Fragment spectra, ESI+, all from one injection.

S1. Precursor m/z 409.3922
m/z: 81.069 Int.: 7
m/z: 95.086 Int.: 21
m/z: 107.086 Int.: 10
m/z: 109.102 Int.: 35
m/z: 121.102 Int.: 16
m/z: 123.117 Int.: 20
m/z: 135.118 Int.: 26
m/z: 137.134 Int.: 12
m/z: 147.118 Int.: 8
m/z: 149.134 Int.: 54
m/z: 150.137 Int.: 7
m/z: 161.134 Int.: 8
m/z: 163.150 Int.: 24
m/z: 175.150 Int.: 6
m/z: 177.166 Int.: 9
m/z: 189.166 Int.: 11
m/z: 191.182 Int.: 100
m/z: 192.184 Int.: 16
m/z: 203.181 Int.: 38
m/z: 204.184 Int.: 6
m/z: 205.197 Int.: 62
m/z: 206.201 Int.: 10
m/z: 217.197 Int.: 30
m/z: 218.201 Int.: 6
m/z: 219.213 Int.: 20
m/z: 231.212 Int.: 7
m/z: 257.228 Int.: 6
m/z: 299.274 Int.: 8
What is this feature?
The ion at 205.197 would be the monomer if this is a proton-bound dimer. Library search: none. No confident formula. Low-mass fragments fit 137.134 C10H17+, 135.118 C10H15+, 123.117 C9H15+, 121.102 C9H13+, 109.102 C8H13+, 107.086 C8H11+. Retention 17.1 min.

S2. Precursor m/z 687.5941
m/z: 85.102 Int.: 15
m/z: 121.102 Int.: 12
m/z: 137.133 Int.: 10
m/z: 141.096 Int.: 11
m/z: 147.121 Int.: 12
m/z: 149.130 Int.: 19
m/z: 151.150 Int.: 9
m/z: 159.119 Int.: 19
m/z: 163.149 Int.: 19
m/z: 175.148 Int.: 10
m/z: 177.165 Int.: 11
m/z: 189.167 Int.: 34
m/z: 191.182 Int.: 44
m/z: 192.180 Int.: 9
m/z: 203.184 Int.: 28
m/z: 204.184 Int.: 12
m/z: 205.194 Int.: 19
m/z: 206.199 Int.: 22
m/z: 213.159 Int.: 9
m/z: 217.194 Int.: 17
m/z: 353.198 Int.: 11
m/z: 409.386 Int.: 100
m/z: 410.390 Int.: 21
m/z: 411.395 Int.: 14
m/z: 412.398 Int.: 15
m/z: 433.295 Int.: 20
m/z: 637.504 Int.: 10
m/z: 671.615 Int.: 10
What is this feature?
Ion formula probably C44H79O5+. Retention 17.1 min.

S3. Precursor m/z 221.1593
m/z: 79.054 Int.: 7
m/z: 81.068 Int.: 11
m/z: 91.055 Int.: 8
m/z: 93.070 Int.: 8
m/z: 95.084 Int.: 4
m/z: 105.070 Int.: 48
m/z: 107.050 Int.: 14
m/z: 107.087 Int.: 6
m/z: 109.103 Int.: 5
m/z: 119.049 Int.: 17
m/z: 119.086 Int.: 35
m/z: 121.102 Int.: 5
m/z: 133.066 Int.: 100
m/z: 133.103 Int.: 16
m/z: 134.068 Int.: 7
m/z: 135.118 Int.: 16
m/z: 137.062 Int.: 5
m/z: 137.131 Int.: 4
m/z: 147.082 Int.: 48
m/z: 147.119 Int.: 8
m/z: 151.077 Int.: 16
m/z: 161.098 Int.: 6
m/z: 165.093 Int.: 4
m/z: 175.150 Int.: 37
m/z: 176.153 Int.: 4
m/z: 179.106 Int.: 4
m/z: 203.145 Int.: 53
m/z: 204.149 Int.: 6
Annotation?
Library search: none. No confident formula. Retention 17.1 min.

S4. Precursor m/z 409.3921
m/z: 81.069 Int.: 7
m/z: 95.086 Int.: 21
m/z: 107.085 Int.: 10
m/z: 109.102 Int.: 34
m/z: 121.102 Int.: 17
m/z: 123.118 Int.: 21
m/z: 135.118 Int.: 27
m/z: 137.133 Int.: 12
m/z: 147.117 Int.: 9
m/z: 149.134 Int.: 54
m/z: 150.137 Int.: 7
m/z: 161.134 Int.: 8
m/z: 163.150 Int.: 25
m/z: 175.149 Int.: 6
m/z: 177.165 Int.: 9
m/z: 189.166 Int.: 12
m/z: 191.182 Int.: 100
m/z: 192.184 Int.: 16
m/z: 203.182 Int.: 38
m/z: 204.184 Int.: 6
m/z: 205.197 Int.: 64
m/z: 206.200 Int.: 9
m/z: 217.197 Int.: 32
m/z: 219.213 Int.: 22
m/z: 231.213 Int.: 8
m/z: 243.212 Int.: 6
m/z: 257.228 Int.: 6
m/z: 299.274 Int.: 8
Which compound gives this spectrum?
The ion at 205.197 would be the monomer if this is a proton-bound dimer. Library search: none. No confident formula. Low-mass fragments fit 163.150 C12H19+, 149.134 C11H17+, 137.133 C10H17+, 135.118 C10H15+, 123.118 C9H15+, 121.102 C9H13+, 109.102 C8H13+. Retention 17.1 min.

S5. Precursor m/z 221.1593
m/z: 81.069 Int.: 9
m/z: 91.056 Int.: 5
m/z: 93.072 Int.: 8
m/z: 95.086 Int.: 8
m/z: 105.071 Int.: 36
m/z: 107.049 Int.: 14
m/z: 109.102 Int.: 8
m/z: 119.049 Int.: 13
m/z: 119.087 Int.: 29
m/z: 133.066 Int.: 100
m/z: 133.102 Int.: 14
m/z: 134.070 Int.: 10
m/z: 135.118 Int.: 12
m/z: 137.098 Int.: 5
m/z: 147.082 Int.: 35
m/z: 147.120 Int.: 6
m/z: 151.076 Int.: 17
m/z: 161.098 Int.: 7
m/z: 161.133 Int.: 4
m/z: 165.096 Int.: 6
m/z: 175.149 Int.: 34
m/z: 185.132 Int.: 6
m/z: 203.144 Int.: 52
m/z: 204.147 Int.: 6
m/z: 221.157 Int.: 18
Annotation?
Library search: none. No confident formula. Retention 17.0 min.

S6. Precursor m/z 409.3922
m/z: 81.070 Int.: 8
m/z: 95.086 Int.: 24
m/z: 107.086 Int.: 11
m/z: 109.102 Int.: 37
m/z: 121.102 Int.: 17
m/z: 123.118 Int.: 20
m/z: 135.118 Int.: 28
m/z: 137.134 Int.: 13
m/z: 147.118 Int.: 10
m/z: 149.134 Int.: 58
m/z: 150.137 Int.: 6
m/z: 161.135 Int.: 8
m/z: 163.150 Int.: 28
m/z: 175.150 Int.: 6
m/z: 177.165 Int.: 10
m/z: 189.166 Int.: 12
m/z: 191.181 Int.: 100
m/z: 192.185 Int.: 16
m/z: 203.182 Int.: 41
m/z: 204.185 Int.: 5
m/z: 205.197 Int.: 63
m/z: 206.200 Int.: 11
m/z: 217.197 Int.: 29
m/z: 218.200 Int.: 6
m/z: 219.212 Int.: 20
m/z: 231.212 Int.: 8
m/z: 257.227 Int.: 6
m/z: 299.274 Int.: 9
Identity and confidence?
The ion at 205.197 would be the monomer if this is a proton-bound dimer. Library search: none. No confident formula. Low-mass fragments fit 163.150 C12H19+, 149.134 C11H17+, 137.134 C10H17+, 135.118 C10H15+, 123.118 C9H15+, 121.102 C9H13+, 109.102 C8H13+, 107.086 C8H11+. Retention 17.1 min.

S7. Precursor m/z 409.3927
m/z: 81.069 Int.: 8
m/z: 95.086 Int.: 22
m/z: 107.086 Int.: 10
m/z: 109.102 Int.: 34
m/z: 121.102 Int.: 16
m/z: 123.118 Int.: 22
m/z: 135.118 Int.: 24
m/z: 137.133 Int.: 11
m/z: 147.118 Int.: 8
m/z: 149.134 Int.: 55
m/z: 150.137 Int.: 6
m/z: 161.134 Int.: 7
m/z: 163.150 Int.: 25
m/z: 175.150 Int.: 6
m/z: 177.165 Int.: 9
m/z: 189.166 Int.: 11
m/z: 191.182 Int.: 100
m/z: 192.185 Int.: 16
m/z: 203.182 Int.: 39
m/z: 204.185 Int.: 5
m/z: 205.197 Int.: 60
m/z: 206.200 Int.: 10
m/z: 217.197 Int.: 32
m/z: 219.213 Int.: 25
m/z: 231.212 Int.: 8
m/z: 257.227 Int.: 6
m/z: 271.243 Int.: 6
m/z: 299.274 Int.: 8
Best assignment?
The ion at 205.197 would be the monomer if this is a proton-bound dimer. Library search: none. No confident formula. Low-mass fragments fit 137.133 C10H17+, 135.118 C10H15+, 123.118 C9H15+, 121.102 C9H13+, 109.102 C8H13+, 107.086 C8H11+. Retention 17.1 min.

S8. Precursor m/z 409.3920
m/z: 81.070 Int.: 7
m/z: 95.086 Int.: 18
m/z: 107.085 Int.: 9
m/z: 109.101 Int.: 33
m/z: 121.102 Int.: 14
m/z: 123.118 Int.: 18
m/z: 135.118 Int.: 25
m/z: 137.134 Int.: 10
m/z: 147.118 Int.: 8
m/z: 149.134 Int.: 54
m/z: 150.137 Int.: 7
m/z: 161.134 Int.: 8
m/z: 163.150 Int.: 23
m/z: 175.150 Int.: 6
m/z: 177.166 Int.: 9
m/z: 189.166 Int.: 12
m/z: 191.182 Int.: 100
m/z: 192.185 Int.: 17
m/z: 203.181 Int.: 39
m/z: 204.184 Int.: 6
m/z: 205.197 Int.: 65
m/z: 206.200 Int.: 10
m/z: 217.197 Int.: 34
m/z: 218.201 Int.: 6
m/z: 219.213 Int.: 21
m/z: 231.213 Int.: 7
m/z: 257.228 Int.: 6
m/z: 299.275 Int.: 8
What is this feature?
Ion formula probably C26H50NO2+. What was isolated is the M+1 isotope of that ion. Retention 17.2 min.

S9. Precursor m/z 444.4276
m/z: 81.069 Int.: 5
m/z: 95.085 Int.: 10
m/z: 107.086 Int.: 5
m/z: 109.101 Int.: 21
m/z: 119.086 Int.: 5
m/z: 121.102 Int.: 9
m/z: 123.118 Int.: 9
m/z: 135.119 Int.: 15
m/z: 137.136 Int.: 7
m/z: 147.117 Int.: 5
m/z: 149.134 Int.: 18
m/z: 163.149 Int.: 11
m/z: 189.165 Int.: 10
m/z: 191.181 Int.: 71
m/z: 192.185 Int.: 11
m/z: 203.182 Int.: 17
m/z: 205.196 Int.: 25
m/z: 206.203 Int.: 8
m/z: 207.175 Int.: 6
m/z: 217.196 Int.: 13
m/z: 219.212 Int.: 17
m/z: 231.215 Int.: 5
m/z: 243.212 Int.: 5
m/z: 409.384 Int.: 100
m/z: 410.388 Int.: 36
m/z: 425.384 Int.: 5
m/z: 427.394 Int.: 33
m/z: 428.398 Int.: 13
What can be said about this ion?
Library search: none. No confident formula. Low-mass fragments fit 163.149 C12H19+, 123.118 C9H15+, 121.102 C9H13+. Retention 17.0 min.

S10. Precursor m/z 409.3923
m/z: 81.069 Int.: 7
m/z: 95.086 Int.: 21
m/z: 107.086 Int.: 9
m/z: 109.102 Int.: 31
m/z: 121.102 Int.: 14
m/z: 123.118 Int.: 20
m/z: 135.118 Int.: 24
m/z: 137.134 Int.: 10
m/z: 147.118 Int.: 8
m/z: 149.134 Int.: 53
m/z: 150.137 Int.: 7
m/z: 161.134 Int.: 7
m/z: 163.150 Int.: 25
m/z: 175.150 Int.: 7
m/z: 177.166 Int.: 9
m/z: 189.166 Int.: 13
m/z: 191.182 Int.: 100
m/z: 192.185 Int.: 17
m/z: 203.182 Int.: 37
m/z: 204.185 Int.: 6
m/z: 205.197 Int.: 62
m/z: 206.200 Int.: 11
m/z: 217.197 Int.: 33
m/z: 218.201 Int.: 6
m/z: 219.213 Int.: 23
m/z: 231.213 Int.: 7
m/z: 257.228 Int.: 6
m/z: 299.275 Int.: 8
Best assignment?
The ion at 205.197 would be the monomer if this is a proton-bound dimer. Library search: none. No confident formula. Low-mass fragments fit 149.134 C11H17+, 137.134 C10H17+, 135.118 C10H15+, 123.118 C9H15+, 121.102 C9H13+, 109.102 C8H13+. Retention 17.0 min.

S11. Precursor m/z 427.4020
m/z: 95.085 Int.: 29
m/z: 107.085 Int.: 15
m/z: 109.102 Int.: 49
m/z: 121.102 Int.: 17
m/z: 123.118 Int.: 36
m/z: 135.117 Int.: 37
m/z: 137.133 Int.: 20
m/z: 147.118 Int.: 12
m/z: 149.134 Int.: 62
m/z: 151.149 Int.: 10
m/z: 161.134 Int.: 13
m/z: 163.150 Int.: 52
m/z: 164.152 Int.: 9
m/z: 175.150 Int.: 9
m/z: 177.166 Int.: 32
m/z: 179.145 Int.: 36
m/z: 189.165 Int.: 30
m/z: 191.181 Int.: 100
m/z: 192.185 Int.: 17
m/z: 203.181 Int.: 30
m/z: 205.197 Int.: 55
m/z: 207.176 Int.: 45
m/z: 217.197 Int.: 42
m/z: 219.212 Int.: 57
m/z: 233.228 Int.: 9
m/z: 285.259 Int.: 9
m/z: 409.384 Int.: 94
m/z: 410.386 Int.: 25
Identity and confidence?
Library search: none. No confident formula. Low-mass fragments fit 163.150 C12H19+, 151.149 C11H19+, 135.117 C10H15+, 123.118 C9H15+, 121.102 C9H13+, 109.102 C8H13+. Retention 17.0 min.

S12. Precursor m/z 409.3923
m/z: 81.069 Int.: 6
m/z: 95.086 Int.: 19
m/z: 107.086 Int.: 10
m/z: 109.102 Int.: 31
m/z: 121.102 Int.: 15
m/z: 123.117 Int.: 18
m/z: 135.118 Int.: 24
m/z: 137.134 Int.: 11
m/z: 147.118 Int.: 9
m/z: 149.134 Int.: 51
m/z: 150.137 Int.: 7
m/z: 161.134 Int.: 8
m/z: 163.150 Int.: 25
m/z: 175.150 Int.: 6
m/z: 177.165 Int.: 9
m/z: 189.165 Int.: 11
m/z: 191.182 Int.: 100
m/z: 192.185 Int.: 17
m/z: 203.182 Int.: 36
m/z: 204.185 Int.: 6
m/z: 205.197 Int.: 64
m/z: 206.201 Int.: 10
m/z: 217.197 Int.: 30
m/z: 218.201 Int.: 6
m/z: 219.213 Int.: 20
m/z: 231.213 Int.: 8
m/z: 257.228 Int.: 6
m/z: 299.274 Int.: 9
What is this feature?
The ion at 205.197 would be the monomer if this is a proton-bound dimer. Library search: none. No confident formula. Low-mass fragments fit 163.150 C12H19+, 137.134 C10H17+, 135.118 C10H15+, 123.117 C9H15+, 121.102 C9H13+, 109.102 C8H13+. Retention 17.2 min.

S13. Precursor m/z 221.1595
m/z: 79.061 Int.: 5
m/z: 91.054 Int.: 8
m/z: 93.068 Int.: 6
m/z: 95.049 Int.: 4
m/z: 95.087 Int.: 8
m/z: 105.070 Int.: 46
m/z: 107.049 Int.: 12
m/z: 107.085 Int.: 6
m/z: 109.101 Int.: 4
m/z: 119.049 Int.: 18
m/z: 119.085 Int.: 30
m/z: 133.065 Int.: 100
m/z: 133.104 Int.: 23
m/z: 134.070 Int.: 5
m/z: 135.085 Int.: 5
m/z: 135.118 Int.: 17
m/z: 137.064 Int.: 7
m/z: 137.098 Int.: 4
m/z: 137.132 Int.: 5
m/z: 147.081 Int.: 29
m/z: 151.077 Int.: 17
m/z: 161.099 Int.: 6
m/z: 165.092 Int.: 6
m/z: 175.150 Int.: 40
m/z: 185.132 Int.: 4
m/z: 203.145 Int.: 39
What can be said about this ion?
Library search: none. No confident formula. Retention 17.1 min.

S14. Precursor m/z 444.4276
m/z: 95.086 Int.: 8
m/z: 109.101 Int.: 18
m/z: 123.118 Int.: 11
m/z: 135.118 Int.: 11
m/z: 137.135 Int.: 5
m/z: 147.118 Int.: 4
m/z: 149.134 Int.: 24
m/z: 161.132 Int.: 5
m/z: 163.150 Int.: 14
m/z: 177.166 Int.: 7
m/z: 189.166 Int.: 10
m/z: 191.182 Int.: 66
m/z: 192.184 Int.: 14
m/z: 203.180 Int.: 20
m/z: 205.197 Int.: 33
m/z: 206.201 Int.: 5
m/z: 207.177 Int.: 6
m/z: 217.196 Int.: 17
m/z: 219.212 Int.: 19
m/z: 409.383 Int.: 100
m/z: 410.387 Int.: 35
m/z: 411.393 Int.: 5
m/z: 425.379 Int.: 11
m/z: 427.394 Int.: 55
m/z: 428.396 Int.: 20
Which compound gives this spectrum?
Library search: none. No confident formula. Low-mass fragments fit 163.150 C12H19+, 149.134 C11H17+, 135.118 C10H15+, 123.118 C9H15+, 109.101 C8H13+, 95.086 C7H11+. Retention 17.2 min.

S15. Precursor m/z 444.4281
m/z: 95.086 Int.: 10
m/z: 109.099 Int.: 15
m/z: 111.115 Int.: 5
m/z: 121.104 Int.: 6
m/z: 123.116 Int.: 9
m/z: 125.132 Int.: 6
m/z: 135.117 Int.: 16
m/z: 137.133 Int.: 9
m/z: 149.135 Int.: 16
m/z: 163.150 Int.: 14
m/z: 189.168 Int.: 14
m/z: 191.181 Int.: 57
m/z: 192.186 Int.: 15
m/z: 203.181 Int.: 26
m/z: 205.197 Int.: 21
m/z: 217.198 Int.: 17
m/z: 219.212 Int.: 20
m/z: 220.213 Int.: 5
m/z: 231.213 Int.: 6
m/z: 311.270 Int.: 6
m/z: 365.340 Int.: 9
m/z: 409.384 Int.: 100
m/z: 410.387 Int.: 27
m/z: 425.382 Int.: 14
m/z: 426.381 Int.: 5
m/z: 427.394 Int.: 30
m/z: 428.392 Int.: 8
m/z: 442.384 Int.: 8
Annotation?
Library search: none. No confident formula. Low-mass fragments fit 137.133 C10H17+, 125.132 C9H17+. Retention 17.1 min.

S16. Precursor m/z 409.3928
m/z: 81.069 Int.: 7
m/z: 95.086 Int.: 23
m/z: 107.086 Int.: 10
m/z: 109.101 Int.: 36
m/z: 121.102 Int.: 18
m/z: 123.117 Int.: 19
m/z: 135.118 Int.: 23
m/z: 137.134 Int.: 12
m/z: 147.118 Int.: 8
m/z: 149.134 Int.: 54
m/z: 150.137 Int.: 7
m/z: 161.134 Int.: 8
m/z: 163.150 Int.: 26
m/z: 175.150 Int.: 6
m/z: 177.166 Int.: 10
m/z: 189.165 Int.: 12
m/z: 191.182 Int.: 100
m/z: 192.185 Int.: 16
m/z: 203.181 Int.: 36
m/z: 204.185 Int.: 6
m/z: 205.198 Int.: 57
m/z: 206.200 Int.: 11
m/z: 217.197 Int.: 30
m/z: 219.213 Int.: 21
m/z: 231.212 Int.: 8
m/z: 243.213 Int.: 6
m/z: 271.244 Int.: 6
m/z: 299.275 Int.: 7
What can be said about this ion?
The ion at 205.198 would be the monomer if this is a proton-bound dimer. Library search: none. No confident formula. Low-mass fragments fit 149.134 C11H17+, 137.134 C10H17+, 135.118 C10H15+, 123.117 C9H15+, 121.102 C9H13+, 109.101 C8H13+. Retention 17.1 min.

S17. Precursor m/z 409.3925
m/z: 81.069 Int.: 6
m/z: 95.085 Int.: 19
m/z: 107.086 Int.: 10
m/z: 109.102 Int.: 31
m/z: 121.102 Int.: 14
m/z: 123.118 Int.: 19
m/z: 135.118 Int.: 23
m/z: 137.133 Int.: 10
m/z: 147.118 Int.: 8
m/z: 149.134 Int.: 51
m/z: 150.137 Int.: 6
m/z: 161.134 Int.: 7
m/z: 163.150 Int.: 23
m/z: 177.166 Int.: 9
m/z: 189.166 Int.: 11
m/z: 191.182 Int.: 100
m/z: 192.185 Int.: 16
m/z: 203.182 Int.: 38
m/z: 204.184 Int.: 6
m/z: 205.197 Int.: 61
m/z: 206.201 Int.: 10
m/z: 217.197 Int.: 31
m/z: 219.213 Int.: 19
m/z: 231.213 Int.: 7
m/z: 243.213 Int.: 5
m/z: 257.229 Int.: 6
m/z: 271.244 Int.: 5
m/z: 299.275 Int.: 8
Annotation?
The ion at 205.197 would be the monomer if this is a proton-bound dimer. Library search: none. No confident formula. Low-mass fragments fit 163.150 C12H19+, 137.133 C10H17+, 135.118 C10H15+, 123.118 C9H15+, 121.102 C9H13+, 109.102 C8H13+, 107.086 C8H11+. Retention 17.1 min.

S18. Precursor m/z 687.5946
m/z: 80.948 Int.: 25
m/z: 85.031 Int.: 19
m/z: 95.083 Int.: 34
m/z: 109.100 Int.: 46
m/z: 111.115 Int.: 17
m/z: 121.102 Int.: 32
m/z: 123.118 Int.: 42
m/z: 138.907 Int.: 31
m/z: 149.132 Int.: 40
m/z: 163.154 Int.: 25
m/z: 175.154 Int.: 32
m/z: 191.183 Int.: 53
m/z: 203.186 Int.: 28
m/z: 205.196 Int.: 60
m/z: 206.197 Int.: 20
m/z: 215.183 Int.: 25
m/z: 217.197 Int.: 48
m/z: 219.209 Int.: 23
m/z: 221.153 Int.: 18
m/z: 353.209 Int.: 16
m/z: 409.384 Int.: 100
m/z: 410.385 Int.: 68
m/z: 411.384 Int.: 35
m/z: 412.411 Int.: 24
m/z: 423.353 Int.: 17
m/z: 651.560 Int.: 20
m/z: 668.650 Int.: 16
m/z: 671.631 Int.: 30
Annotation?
Ion formula probably C44H79O5+. Retention 17.1 min.

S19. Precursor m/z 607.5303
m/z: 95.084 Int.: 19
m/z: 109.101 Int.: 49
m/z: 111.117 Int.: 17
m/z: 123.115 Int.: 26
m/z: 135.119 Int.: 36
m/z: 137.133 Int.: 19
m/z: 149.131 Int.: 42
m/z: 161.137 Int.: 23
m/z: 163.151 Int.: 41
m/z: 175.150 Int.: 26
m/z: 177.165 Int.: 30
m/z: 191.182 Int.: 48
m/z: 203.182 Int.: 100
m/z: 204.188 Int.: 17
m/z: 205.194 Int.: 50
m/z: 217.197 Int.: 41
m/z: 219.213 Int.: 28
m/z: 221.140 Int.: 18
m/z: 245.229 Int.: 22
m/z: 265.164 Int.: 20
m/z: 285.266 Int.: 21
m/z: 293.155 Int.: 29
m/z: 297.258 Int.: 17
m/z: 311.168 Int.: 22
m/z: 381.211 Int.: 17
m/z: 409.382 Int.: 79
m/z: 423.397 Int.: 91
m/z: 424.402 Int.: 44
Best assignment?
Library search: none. No confident formula. Low-mass fragments fit 137.133 C10H17+, 111.117 C8H15+. Retention 17.1 min.

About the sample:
Organism: Euphorbia myrsinites
Instrument: Maxis II q-TOF
Preparation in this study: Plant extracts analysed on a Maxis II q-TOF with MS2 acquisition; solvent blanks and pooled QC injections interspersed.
Material: stem
Study: Various plant parts
